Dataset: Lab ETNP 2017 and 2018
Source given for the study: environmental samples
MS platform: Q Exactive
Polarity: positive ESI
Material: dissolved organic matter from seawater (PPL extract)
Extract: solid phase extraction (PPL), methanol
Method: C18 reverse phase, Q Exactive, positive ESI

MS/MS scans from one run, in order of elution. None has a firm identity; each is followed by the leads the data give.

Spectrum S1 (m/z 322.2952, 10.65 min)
strong (>30%): 89.0597 151.0965 [C6H15O4+]
medium (5-30%): 85.1013 [C6H13+] 107.0702 [C4H11O3+] 133.0859 165.1122 [C7H17O4+] 305.2682 [C17H37O4+ (loss of NH3)]
Result: Tentatively 2-[2-(2-undecoxyethoxy)ethoxy]ethanol, CCCCCCCCCCCOCCOCCOCCO or a related isomer (C17H36O4, [M+NH4]+). Confidence 0.69.
Chance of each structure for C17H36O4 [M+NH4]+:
- 2-[2-(2-undecoxyethoxy)ethoxy]ethanol, CCCCCCCCCCCOCCOCCOCCO, p=0.69
- 2-[2-[2-(9-methyldecoxy)ethoxy]ethoxy]ethanol, CC(C)CCCCCCCCOCCOCCOCCO, p=0.07
- not listed, p=0.24

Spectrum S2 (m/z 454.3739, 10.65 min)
strong (>30%): 89.0597 [C4H9O2+] 133.0859 [C6H13O3+]
medium (5-30%): 85.1013 [C6H13+] 177.1116 [C8H17O4+] 236.0412 267.0887 275.2824 283.1758 [C12H27O7+] 349.2942 [C19H41O5+] 437.3486 [C23H49O7+ (loss of NH3)]
weak (<5%): 97.9990
Result: Tentatively CCCCCCCCCCCOCCOCCOCCOCCOCCOCCO or a related isomer (C23H48O7, [M+NH4]+). Likely class: Organooxygen compounds. Confidence 0.64.
Chance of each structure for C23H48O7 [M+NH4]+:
- CCCCCCCCCCCOCCOCCOCCOCCOCCOCCO, p=0.64
- not listed, p=0.36

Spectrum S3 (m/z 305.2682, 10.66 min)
strong (>30%): 89.0597
medium (5-30%): 85.1013 [C6H13+] 107.0703 [C4H11O3+] 133.0859 151.0965 [C6H15O4+]
Result: Likely 2-[2-(2-undecoxyethoxy)ethoxy]ethanol, CCCCCCCCCCCOCCOCCOCCO or a close isomer (C17H36O4, [M+H]+). Likely class: Organooxygen compounds. Confidence 0.71.
Chance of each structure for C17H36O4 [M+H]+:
- 2-[2-(2-undecoxyethoxy)ethoxy]ethanol, CCCCCCCCCCCOCCOCCOCCO, p=0.71
- 2-[2-[2-(8-methyldecoxy)ethoxy]ethoxy]ethanol, CCC(C)CCCCCCCOCCOCCOCCO, p=0.03
- not listed, p=0.26

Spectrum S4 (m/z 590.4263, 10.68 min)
strong (>30%): 89.0598 133.0859 291.2313 [C19H31O2+]
medium (5-30%): 85.1013 [C6H13+] 87.0440 [C4H7O2+] 121.0647 [C8H9O+] 147.0804 [C10H11O+] 149.0965 [C10H13O+] 165.0908 [C10H13O2+] 177.1121 247.2058 [C17H27O+] 335.2577 447.2565 573.4008 [C31H57O9+ (loss of NH3)]
weak (<5%): 209.1174 [C12H17O3+]
Result: Tentatively CCCCCCCCCc1ccc(OCCOCCOCCOCCOCCOCCOCCOCCO)cc1 or a related isomer (C31H56O9, [M+NH4]+). Confidence 0.52.
Chance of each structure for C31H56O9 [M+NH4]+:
- CCCCCCCCCc1ccc(OCCOCCOCCOCCOCCOCCOCCOCCO)cc1, p=0.30
- CCCCCCC(C)(C)c1ccc(OCCOCCOCCOCCOCCOCCOCCOCCO)cc1, p=0.20
- not listed, p=0.50

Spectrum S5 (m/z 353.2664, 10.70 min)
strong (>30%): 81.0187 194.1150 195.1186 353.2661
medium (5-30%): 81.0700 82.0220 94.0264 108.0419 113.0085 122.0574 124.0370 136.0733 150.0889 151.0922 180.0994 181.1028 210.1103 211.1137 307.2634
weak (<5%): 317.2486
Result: Best ion formula, uncertain: C19H38NaO4+.

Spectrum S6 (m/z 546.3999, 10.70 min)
strong (>30%): 89.0597 121.0648 [C8H9O+] 133.0859 291.2317 [C19H31O2+]
medium (5-30%): 85.1013 [C6H13+] 87.0442 [C4H7O2+] 147.0805 [C10H11O+] 165.0912 [C10H13O2+] 177.1127 209.1172 [C12H17O3+] 247.2057 [C17H27O+] 335.2576 403.2312 [C20H35O8+] 529.3716 [C29H53O8+ (loss of NH3)]
Result: Tentatively CCCCCCCCCc1ccc(OCCOCCOCCOCCOCCOCCOCCO)cc1 or a related isomer (C29H52O8, [M+NH4]+). Confidence 0.52.
Chance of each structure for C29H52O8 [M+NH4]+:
- CCCCCCCCCc1ccc(OCCOCCOCCOCCOCCOCCOCCO)cc1, p=0.22
- CCCCCCC(C)(C)c1ccc(OCCOCCOCCOCCOCCOCCOCCO)cc1, p=0.18
- not listed, p=0.60

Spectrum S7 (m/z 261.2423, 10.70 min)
strong (>30%): 85.1015 [C6H13+] 89.0598 107.0703 [C4H11O3+]
medium (5-30%): 202.0977
weak (<5%): 159.0525
Result: Likely 2-(2-undecoxyethoxy)ethanol, CCCCCCCCCCCOCCOCCO or a close isomer (C15H32O3, [M+H]+). Confidence 0.71.
Chance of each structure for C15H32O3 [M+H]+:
- 2-(2-undecoxyethoxy)ethanol, CCCCCCCCCCCOCCOCCO, p=0.71
- not listed, p=0.29

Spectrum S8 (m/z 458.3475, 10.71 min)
strong (>30%): 89.0597 121.0648 [C8H9O+] 133.0859 165.0910 [C10H13O2+] 315.1800 [C16H27O6+]
medium (5-30%): 85.1013 [C6H13+] 93.0699 [C7H9+] 147.0804 [C10H11O+] 177.1121 209.1172 [C12H17O3+] 227.1279 [C12H19O4+] 247.2057 [C17H27O+] 291.2312 441.3210 [C25H45O6+ (loss of NH3)]
weak (<5%): 87.0441 [C4H7O2+] 271.1533 [C14H23O5+]
Result: Tentatively CCCCCCCCCc1ccc(OCCOCCOCCOCCOCCO)cc1 or a related isomer (C25H44O6, [M+NH4]+). Likely class: Benzene and substituted derivatives. Confidence 0.51.
Chance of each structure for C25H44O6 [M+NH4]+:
- CCCCCCC(C)(C)c1ccc(OCCOCCOCCOCCOCCO)cc1, p=0.28
- CCCCCCCCCc1ccc(OCCOCCOCCOCCOCCO)cc1, p=0.14
- not listed, p=0.58

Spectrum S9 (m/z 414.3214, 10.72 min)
strong (>30%): 89.0597 121.0648 [C8H9O+] 165.0910 [C10H13O2+] 271.1538 [C14H23O5+]
medium (5-30%): 85.1012 [C6H13+] 93.0699 [C7H9+] 133.0859 147.0808 [C10H11O+] 177.1120 209.1173 [C12H17O3+] 247.2060 291.2310 397.2953 [C23H41O5+ (loss of NH3)]
weak (<5%): 183.1017 [C10H15O3+]
Result: C23H44NO5+; most likely C23H40O5 as [M+NH4]+. No structure assigned. Confidence 1.00.
Chance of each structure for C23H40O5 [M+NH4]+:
- CCCCCCC(C)(C)c1ccc(OCCOCCOCCOCCO)cc1, p=0.30
- not listed, p=0.70

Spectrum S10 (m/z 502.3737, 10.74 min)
strong (>30%): 89.0599 121.0648 [C8H9O+] 133.0857 165.0909 [C10H13O2+] 359.2075 [C18H31O7+]
medium (5-30%): 85.1010 [C6H13+] 87.0443 [C4H7O2+] 103.0389 [C4H7O3+] 119.0489 [C8H7O+] 135.0577 136.9578 147.0806 [C10H11O+] 149.0962 [C10H13O+] 155.1430 [C10H19O+] 177.1123 185.1538 [C11H21O2+] 209.1182 [C12H17O3+] 242.8114 247.2049 [C17H27O+] 291.2319 485.3468 [C27H49O7+ (loss of NH3)]
weak (<5%): 207.1311
Result: Tentatively CCCCCCCCCc1ccc(OCCOCCOCCOCCOCCOCCO)cc1 or a related isomer (C27H48O7, [M+NH4]+). Confidence 0.51.
Chance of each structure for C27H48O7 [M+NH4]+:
- CCCCCCC(C)(C)c1ccc(OCCOCCOCCOCCOCCOCCO)cc1, p=0.21
- CCCCCCCCCc1ccc(OCCOCCOCCOCCOCCOCCO)cc1, p=0.14
- not listed, p=0.65

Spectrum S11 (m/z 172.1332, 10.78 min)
strong (>30%): 109.1012 [C8H13+ (loss of CH5NO2)]
medium (5-30%): 81.0701 [C6H9+ (loss of C3H9NO2)] 83.0858 [C6H11+ (loss of C3H7NO2)] 89.0710 95.0855 [C7H11+ (loss of C2H7NO2)] 119.0854 [C9H11+ (loss of 2 H2O + NH3)] 130.0611 155.1065 [C9H15O2+ (loss of NH3)]
weak (<5%): 137.0959 [C9H13O+ (loss of H2O + NH3)] 148.9770
Result: C9H18NO2+; most likely C9H14O2 as [M+NH4]+. No structure assigned. Confidence 0.81.

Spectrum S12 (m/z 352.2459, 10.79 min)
strong (>30%): 155.1426 [C10H19O+] 185.1534 [C11H21O2+]
medium (5-30%): 81.0186 [CH5O4+] 81.0700 [C6H9+] 83.0857 [C6H11+] 87.9771 95.0857 [C7H11+] 99.0804 [C6H11O+] 103.0392 [C4H7O3+] 113.0962 [C7H13O+] 123.1169 [C9H15+] 173.1528 [C10H21O2+] 173.9883 194.1153 [C9H17NNaO2+] 204.0086 237.9795
weak (<5%): 75.0943 83.9905 105.1345 124.1036 180.0989 [C8H15NNaO2+]
Result: C18H35NNaO4+; most likely C18H35NO4 as [M+Na]+. No structure assigned. This scan alone may not settle the call. Confidence 0.72.
Chance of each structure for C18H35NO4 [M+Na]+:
- CCCCCCCCC1OOC(CCCCCCCC(N)=O)O1 (in silico), p=0.14
- not listed, p=0.86

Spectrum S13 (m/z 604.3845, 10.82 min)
strong (>30%): 87.0441 [C4H7O2+] 177.1273 [C12H17O+ (piece *Cc1cc(C)c(O)c(C(C)(C)C)c1)] 207.1016 [C12H15O3+] 263.1640 [C16H23O3+ (piece *CCOC(=O)CCc1cc(C)c(O)c(C(C)(C)C)c1)]
medium (5-30%): 121.0647 [C8H9O+] 163.0753 [C10H11O2+] 219.1377 [C14H19O2+ (piece *C(=O)CCc1cc(C)c(O)c(C(C)(C)C)c1)]
Result: [M+NH4]+ of C34H50O8, probably Cc1cc(CCC(=O)OCCOCCOCCOC(=O)CCc2cc(C)c(O)c(C(C)(C)C)c2)cc(C(C)(C)C)c1O. Likely class: Benzene and substituted derivatives. Confidence 0.85.
Chance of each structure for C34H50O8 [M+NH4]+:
- Cc1cc(CCC(=O)OCCOCCOCCOC(=O)CCc2cc(C)c(O)c(C(C)(C)C)c2)cc(C(C)(C)C)c1O, p=0.85
- not listed, p=0.15

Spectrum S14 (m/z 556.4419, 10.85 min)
strong (>30%): 89.0597 [C4H9O2+] 133.0859 [C6H13O3+]
medium (5-30%): 85.1013 [C6H13+] 117.0909 [C6H13O2+] 177.1122 [C8H17O4+] 257.2473 [C16H33O2+] 539.4150 [C28H59O9+ (loss of NH3)]
weak (<5%): 87.0442 [C4H7O2+] 371.2273 [C16H35O9+]
Result: Tentatively Octaethylene glycol monododecyl ether, CCCCCCCCCCCCOCCOCCOCCOCCOCCOCCOCCOCCO or a related isomer (C28H58O9, [M+NH4]+). Likely class: Organooxygen compounds. Confidence 0.58.
Chance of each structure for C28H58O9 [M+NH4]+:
- Octaethylene glycol monododecyl ether, CCCCCCCCCCCCOCCOCCOCCOCCOCCOCCOCCOCCO, p=0.58
- not listed, p=0.42

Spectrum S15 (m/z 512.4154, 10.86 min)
strong (>30%): 89.0597 [C4H9O2+] 133.0859 [C6H13O3+]
medium (5-30%): 85.1013 [C6H13+] 177.1121 [C8H17O4+] 257.2474 [C16H33O2+] 301.2733 327.2011 [C14H31O8+] 495.3890 [C26H55O8+ (loss of NH3)]
weak (<5%): 117.0910 [C6H13O2+]
Result: Likely Dodecylheptaglycol, CCCCCCCCCCCCOCCOCCOCCOCCOCCOCCOCCO or a close isomer (C26H54O8, [M+NH4]+). Likely class: Organooxygen compounds. Confidence 0.70.
Chance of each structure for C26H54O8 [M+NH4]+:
- Dodecylheptaglycol, CCCCCCCCCCCCOCCOCCOCCOCCOCCOCCOCCO, p=0.70
- not listed, p=0.30

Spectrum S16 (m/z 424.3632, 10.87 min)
strong (>30%): 85.1013 [C6H13+] 89.0598 133.0859
medium (5-30%): 151.0967 [C6H15O4+] 239.1494 [C10H23O6+] 406.3280 407.3365 [C22H47O6+ (loss of NH3)]
weak (<5%): 97.1011 [C7H13+] 117.0911 [C6H13O2+] 177.1124 209.1376 [C9H21O5+]
Result: Likely Laureth-5, CCCCCCCCCCCCOCCOCCOCCOCCOCCO or a close isomer (C22H46O6, [M+NH4]+). Likely class: Organooxygen compounds. Confidence 0.80.
Chance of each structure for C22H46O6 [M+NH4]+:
- Laureth-5, CCCCCCCCCCCCOCCOCCOCCOCCOCCO, p=0.80
- not listed, p=0.20

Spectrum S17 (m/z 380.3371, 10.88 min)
strong (>30%): 85.1013 [C6H13+] 89.0598 133.0862 195.1225 [C8H19O5+]
medium (5-30%): 99.1168 [C7H15+] 107.0703 [C4H11O3+] 117.0907 [C6H13O2+] 141.1637 [C10H21+] 147.1013 [C7H15O3+] 165.1123 [C7H17O4+] 177.1131 223.1538 [C10H23O5+] 363.3112 [C20H43O5+ (loss of NH3)]
weak (<5%): 83.0858 [C6H11+] 331.1108
Result: Likely 3,6,9,12-Tetraoxatetracosan-1-ol, CCCCCCCCCCCCOCCOCCOCCOCCO or a close isomer (C20H42O5, [M+NH4]+). Confidence 0.80.
Chance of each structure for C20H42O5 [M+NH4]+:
- 3,6,9,12-Tetraoxatetracosan-1-ol, CCCCCCCCCCCCOCCOCCOCCOCCO, p=0.80
- 2-[2-[2-[2-(3-methylundecoxy)ethoxy]ethoxy]ethoxy]ethanol, CCCCCCCCC(C)CCOCCOCCOCCOCCO, p=0.06
- not listed, p=0.14

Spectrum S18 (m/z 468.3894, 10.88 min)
strong (>30%): 89.0597 133.0859
medium (5-30%): 85.1013 [C6H13+] 177.1121 257.2473 [C16H33O2+] 283.1748 [C12H27O7+] 451.3629 [C24H51O7+ (loss of NH3)]
weak (<5%): 97.1012 [C7H13+]
Result: C24H54NO7+; most likely C24H50O7 as [M+NH4]+. No structure assigned. Confidence 0.82.
Chance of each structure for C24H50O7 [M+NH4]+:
- Hexaethylene glycol monododecyl ether, CCCCCCCCCCCCOCCOCCOCCOCCOCCOCCO, p=0.38
- CCCCCCCCCCC(C)OCCOCCOCCOCCOCCOCCO (in silico), p=0.05
- not listed, p=0.57

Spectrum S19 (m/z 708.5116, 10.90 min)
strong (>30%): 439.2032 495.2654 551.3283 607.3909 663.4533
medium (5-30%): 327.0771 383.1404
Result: Neutral losses: C2H7N to 663.4533. Tentative formulas, best first: C44H71NO4P+, score 0.14. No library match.

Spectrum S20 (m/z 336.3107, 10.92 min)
strong (>30%): 81.0700 [C6H9+] 89.0597 95.0855 [C7H11+] 133.0859 151.0966 [C6H15O4+] 319.3008
medium (5-30%): 83.0856 [C6H11+] 85.1013 [C6H13+] 93.0699 [C7H9+] 97.1012 [C7H13+] 107.0855 [C8H11+] 109.1012 [C8H13+] 111.1169 [C8H15+] 119.0856 [C9H11+] 121.1012 [C9H13+] 123.1168 [C9H15+] 133.1012 [C10H13+] 135.1168 [C10H15+] 147.1168 [C11H15+] 149.1325 [C11H17+] 161.1324 [C12H17+] 301.2886
Result: Likely Triethylene Glycol Monododecyl Ether, CCCCCCCCCCCCOCCOCCOCCO or a close isomer (C18H38O4, [M+NH4]+). Confidence 0.78.
Chance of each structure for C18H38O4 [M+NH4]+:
- Triethylene Glycol Monododecyl Ether, CCCCCCCCCCCCOCCOCCOCCO, p=0.78
- 2-[2-[2-(3-methylundecoxy)ethoxy]ethoxy]ethanol, CCCCCCCCC(C)CCOCCOCCOCCO, p=0.03
- not listed, p=0.19

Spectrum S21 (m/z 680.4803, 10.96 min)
strong (>30%): 383.1408 [C22H24O4P+] 439.2032 [C26H32O4P+] 495.2659 [C30H40O4P+] 551.3290 [C34H48O4P+] 607.3909 [C38H56O4P+ (loss of C4H11N)] 663.4542 [C42H64O4P+ (loss of NH3)]
medium (5-30%): 327.0776 [C18H16O4P+]
Result: [M+NH4]+ of C42H63O4P, probably Tris(2,4-di-tert-butylphenyl)phosphate, CC(C)(C)c1ccc(OP(=O)(Oc2ccc(C(C)(C)C)cc2C(C)(C)C)Oc2ccc(C(C)(C)C)cc2C(C)(C)C)c(C(C)(C)C)c1. Confidence 0.84.
Chance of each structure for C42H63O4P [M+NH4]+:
- Tris(2,4-di-tert-butylphenyl)phosphate, CC(C)(C)c1ccc(OP(=O)(Oc2ccc(C(C)(C)C)cc2C(C)(C)C)Oc2ccc(C(C)(C)C)cc2C(C)(C)C)c(C(C)(C)C)c1, p=0.84
- not listed, p=0.16

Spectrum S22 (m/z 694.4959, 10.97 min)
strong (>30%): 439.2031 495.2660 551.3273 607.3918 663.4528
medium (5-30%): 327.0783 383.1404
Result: Neutral losses: CH5N to 663.4528. Tentative formulas, best first: C43H69NO4P+, score 0.23. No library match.
